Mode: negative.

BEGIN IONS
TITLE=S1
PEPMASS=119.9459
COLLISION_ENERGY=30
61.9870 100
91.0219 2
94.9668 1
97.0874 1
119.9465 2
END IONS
Reads as inorganic or metal-containing ion. RT 891 s.

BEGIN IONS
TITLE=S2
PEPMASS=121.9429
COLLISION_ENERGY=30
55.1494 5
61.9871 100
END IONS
Reads as inorganic or metal-containing ion. A better scan would help confirm this. RT 887 s.

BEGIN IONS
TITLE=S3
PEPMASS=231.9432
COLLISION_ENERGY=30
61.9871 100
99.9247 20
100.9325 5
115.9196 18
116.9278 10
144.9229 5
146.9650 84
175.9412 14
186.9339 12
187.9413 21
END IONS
Reads as inorganic or metal-containing ion. The spectrum may be mixed. RT 886 s.

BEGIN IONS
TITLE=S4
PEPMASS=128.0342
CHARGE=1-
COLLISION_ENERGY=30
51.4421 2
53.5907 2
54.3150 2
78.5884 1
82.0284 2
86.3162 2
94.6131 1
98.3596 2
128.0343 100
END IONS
Composition C5H6NO3-; not identified further. A better scan would help confirm this. RT 897 s.

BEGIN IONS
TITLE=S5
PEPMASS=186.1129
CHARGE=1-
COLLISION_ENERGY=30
97.0646 2
115.9196 6
125.0961 68 C8H13O- (CH3NO2 lost)
128.0340 2
139.8714 2
142.1226 3
168.1027 2
169.0856 1
179.1049 1
186.1130 100 precursor
END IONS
Tentatively 9-amino-9-oxononanoic acid, NC(=O)CCCCCCCC(=O)O (C9H17NO3, [M-H]-). Likely class: Fatty Acyls. RT 898 s.
Structure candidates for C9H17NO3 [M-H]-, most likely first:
9-amino-9-oxononanoic acid, NC(=O)CCCCCCCC(=O)O, p=50%
8-amino-2-methyl-8-oxooctanoic acid, CC(CCCCCC(N)=O)C(=O)O, p=4%
none of these, p=46%

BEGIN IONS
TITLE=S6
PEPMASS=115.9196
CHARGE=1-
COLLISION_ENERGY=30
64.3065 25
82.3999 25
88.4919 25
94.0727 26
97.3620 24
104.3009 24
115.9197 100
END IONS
Reads as inorganic or metal-containing ion. A better scan would help confirm this. RT 886 s.

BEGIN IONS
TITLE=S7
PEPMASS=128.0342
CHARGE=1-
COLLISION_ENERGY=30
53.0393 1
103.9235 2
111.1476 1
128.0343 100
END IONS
Best ion formula, uncertain: C5H6NO3-. A better scan would help confirm this. RT 894 s.

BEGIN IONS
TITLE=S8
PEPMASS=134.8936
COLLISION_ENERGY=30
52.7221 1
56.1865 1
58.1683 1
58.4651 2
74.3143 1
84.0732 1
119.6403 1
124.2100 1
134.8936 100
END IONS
Reads as inorganic or metal-containing ion. A better scan would help confirm this. RT 887 s.

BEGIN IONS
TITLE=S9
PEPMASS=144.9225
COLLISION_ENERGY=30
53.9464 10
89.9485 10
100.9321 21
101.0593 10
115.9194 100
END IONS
Reads as inorganic or metal-containing ion. RT 895 s.

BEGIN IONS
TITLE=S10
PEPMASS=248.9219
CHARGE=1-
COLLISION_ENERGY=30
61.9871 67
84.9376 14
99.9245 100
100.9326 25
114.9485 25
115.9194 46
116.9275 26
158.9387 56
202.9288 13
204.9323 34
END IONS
Reads as inorganic or metal-containing ion. RT 896 s.

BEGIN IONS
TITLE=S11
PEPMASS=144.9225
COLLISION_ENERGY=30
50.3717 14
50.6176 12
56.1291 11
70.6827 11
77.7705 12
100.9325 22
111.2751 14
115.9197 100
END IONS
Reads as inorganic or metal-containing ion. RT 885 s.

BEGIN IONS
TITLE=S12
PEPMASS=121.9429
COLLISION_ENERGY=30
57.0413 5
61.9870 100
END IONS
Reads as inorganic or metal-containing ion. A better scan would help confirm this. RT 890 s.

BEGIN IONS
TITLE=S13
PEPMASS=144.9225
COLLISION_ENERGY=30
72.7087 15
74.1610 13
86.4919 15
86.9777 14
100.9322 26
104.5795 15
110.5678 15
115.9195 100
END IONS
Reads as inorganic or metal-containing ion. A better scan would help confirm this. RT 892 s.

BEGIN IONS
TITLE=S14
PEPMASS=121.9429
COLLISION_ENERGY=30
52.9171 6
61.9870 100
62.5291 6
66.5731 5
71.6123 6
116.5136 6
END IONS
Reads as inorganic or metal-containing ion. A better scan would help confirm this. RT 884 s.

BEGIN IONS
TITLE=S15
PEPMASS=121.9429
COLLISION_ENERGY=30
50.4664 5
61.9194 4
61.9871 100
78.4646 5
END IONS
Reads as inorganic or metal-containing ion. A better scan would help confirm this. RT 894 s.

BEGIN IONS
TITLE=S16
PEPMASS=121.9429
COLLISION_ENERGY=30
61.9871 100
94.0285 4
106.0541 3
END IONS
Reads as inorganic or metal-containing ion. A better scan would help confirm this. RT 897 s.

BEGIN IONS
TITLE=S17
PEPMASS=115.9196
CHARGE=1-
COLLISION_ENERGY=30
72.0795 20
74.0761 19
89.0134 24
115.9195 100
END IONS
Reads as inorganic or metal-containing ion. A better scan would help confirm this. RT 890 s.

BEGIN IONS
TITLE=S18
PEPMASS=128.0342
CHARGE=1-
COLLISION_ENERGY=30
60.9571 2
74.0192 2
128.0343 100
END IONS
Composition C5H6NO3-; not identified further. A better scan would help confirm this. RT 891 s.

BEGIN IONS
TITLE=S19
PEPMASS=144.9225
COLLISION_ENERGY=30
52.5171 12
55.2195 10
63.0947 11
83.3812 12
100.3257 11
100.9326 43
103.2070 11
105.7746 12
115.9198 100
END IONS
Reads as inorganic or metal-containing ion. A better scan would help confirm this. RT 899 s.

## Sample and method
Organism: Arabidopsis thaliana
Mass spectrometer: Thermo Q Exactive HF hybrid Orbitrap
Sample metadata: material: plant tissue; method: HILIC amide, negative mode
Study: Arabidopsis Nit1 knockout metabolomics
